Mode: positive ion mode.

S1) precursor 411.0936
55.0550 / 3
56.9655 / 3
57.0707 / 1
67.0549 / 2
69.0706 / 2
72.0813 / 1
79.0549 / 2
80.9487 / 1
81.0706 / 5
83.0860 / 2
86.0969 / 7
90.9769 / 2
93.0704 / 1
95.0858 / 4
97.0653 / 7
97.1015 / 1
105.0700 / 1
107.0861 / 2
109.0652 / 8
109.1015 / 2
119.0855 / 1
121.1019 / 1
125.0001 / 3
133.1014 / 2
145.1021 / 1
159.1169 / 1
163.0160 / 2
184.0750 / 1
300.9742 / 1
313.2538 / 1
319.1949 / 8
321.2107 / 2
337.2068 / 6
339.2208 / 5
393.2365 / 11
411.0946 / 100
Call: Fragments with one fitting formula: 159.1169 C12H15+, 145.1021 C11H13+, 133.1014 C10H13+, 121.1019 C9H13+, 119.0855 C9H11+, 109.1015 C8H13+, 109.0652 C7H9O+, 107.0861 C8H11+, 105.0700 C8H9+, 97.1015 C7H13+, 97.0653 C6H9O+, 95.0858 C7H11+, 93.0704 C7H9+, 86.0969 C5H12N+, 83.0860 C6H11+, 81.0706 C6H9+, 79.0549 C6H7+, 72.0813 C4H10N+, 69.0706 C5H9+, 67.0549 C5H7+, 57.0707 C4H9+, 55.0550 C4H7+. Formula: undetermined. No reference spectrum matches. The spectrum may be mixed. Retention time: 7.3 min. Collision energy 40.

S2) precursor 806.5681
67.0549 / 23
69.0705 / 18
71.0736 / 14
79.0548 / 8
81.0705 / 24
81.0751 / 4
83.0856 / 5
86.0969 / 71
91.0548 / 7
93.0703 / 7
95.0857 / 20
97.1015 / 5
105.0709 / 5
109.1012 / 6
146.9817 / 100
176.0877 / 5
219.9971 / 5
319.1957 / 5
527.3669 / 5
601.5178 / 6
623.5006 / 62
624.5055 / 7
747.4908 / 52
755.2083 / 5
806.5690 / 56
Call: C44H82NNaO8P+; most likely C44H82NO8P as [M+Na]+. No structure assigned. Class: Glycerophospholipids. Retention time: 7.3 min. Collision energy 40.
Peak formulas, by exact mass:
  806.5690 C44H82NNaO8P+ precursor
  146.9817 C2H5NaO4P+
  109.1012 C8H13+
  105.0709 C8H9+
  97.1015 C7H13+
  95.0857 C7H11+
  93.0703 C7H9+
  91.0548 C7H7+
  86.0969 C5H12N+
  83.0856 C6H11+
  81.0705 C6H9+
  79.0548 C6H7+
  69.0705 C5H9+
  67.0549 C5H7+

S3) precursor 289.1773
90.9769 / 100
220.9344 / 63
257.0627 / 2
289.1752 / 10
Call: Ion formula probably C16H26NaO3+. Another ion of the same compound would help confirm this. Much of the strong signal is not assigned to this ion. The spectrum may be mixed. Retention time: 7.3 min. Collision energy 40.

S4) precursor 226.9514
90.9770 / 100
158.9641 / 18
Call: Reads as inorganic or metal-containing ion. Retention time: 7.4 min. Collision energy 40.

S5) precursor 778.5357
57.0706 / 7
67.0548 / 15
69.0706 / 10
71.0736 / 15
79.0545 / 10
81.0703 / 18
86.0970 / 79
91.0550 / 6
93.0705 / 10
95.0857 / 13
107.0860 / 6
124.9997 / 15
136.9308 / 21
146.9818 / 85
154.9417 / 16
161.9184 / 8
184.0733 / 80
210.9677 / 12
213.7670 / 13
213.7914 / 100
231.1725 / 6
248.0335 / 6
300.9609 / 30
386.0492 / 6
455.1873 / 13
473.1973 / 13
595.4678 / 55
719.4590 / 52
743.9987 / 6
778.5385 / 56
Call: Ion formula C42H78NNaO8P+; adduct and structure open. Class: Glycerophospholipids. Retention time: 7.3 min. Collision energy 40.
Peak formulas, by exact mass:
  778.5385 C42H78NNaO8P+ precursor
  231.1725 C14H24NaO+
  146.9818 C2H5NaO4P+
  107.0860 C8H11+
  95.0857 C7H11+
  93.0705 C7H9+
  91.0550 C7H7+
  86.0970 C5H12N+
  81.0703 C6H9+
  79.0545 C6H7+
  69.0706 C5H9+
  67.0548 C5H7+
  57.0706 C4H9+

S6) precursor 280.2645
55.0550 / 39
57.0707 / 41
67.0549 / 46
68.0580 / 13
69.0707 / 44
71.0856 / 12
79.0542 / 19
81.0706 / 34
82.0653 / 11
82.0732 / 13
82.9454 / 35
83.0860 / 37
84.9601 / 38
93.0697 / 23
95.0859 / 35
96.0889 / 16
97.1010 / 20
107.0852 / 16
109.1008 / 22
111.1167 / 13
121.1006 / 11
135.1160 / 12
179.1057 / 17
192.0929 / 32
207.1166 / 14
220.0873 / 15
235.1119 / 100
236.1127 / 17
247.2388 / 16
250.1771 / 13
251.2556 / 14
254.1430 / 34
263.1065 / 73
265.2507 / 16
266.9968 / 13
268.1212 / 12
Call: Ion formula C18H34NO+; adduct and structure open. This scan alone may not settle the call. Much of the strong signal is not assigned to this ion. Retention time: 7.3 min. Collision energy 40.

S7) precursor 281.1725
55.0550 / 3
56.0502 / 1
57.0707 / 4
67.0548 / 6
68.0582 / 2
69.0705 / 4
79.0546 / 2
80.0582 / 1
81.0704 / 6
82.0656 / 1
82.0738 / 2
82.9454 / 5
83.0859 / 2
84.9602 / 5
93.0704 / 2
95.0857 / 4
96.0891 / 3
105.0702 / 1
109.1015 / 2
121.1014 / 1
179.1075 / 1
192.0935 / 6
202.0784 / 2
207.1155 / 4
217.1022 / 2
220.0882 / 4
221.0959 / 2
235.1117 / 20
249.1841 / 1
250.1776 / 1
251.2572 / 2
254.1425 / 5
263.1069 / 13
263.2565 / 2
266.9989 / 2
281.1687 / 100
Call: Fragments with one fitting formula: 109.1015 C8H13+, 95.0857 C7H11+, 83.0859 C6H11+, 82.0656 C5H8N+, 81.0704 C6H9+, 79.0546 C6H7+, 69.0705 C5H9+, 67.0548 C5H7+, 57.0707 C4H9+, 56.0502 C3H6N+, 55.0550 C4H7+. Formula: undetermined. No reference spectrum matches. The spectrum may be mixed. Retention time: 7.3 min. Collision energy 40.

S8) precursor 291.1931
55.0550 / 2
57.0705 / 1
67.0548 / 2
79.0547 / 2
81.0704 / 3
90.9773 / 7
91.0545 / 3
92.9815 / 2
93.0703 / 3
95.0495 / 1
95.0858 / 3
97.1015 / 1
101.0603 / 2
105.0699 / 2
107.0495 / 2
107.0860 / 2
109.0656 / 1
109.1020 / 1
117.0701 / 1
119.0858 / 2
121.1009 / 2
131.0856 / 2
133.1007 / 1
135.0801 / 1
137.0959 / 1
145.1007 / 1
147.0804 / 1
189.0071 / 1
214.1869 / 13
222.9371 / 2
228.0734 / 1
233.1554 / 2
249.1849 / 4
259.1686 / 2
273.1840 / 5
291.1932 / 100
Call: Neutral losses: H2O to 273.1840, CH4O to 259.1686. Fragments with one fitting formula: 133.1007 C10H13+, 121.1009 C9H13+, 109.1020 C8H13+, 109.0656 C7H9O+, 107.0860 C8H11+, 101.0603 C5H9O2+, 97.1015 C7H13+, 95.0858 C7H11+, 95.0495 C6H7O+, 93.0703 C7H9+, 91.0545 C7H7+, 81.0704 C6H9+, 79.0547 C6H7+, 67.0548 C5H7+, 57.0705 C4H9+, 55.0550 C4H7+. Possible markers: 91.0545 (benzyl or tropylium). Formula: undetermined. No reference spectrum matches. Retention time: 7.4 min. Collision energy 40.

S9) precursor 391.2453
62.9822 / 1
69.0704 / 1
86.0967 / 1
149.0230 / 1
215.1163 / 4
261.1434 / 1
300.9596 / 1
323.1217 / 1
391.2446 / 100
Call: Fragments with one fitting formula: 86.0967 C5H12N+, 69.0704 C5H9+. Formula: undetermined. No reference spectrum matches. Retention time: 7.4 min. Collision energy 40.

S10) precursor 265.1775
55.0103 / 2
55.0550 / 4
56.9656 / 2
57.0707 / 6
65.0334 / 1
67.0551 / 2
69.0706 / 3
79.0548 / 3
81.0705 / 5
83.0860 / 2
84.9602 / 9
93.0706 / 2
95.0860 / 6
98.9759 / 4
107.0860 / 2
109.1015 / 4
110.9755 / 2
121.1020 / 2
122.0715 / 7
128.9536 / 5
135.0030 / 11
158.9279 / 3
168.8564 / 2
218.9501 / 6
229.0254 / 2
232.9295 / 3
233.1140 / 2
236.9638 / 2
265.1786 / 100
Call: Ion formula probably C14H26NaO3+. Retention time: 7.3 min. Collision energy 40.

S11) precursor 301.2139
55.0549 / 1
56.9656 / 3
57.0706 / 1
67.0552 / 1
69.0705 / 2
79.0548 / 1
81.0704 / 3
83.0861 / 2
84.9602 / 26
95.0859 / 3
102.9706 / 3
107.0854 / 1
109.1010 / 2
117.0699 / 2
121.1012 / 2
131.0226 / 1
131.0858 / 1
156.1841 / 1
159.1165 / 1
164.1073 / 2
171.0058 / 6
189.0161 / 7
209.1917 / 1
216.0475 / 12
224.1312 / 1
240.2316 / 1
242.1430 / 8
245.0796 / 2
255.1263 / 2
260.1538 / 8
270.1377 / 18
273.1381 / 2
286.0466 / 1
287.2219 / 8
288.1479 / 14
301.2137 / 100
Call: Ion formula C18H30NaO2+; adduct and structure open. Another ion of the same compound would help confirm this. The spectrum may be mixed. Retention time: 7.3 min. Collision energy 40.

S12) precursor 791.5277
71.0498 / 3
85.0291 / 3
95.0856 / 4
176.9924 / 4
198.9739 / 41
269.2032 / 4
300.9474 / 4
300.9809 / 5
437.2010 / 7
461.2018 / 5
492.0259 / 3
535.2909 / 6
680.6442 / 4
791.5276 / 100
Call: Fragments with one fitting formula: 95.0856 C7H11+, 85.0291 C4H5O2+, 71.0498 C4H7O+. Formula: undetermined. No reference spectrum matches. Retention time: 7.3 min. Collision energy 40.

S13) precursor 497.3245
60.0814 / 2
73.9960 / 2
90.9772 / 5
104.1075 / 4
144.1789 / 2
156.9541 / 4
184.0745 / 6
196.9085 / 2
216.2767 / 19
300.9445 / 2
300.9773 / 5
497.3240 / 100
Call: Fragments with one fitting formula: 104.1075 C5H14NO+, 60.0814 C3H10N+. Possible markers: 104.1075 (choline). Formula: undetermined. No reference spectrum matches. Retention time: 7.3 min. Collision energy 40.

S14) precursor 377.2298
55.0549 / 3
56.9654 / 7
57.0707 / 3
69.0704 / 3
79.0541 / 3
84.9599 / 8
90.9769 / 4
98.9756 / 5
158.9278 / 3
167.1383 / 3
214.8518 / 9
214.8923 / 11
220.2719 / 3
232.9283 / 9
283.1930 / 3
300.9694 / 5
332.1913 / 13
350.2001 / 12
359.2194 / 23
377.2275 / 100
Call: Neutral losses: H2O to 359.2194. Fragments with one fitting formula: 79.0541 C6H7+, 69.0704 C5H9+, 57.0707 C4H9+, 55.0549 C4H7+. Formula: undetermined. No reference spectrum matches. Retention time: 7.3 min. Collision energy 40.

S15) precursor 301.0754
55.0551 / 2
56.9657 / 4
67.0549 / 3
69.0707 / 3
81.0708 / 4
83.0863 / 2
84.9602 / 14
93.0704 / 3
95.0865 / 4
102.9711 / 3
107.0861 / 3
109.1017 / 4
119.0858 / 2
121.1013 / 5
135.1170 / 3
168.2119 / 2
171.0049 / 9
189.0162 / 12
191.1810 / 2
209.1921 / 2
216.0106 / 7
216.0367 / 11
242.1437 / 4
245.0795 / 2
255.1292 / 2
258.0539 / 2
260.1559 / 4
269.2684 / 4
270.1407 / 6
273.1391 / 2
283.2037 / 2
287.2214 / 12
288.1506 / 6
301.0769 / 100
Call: Fragments with one fitting formula: 135.1170 C10H15+, 121.1013 C9H13+, 119.0858 C9H11+, 109.1017 C8H13+, 107.0861 C8H11+, 95.0865 C7H11+, 93.0704 C7H9+, 83.0863 C6H11+, 81.0708 C6H9+, 69.0707 C5H9+, 67.0549 C5H7+, 55.0551 C4H7+. Formula: undetermined. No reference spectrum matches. The spectrum may be mixed. Retention time: 7.3 min. Collision energy 40.

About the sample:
Sample origin: Triticum aestivum
Acquired on: Thermo Q Exactive HF-X Orbitrap
Material: grain
Strain: Zhoumai 22
Extract: 80% methanol
Method: positive polarity, C18
Sample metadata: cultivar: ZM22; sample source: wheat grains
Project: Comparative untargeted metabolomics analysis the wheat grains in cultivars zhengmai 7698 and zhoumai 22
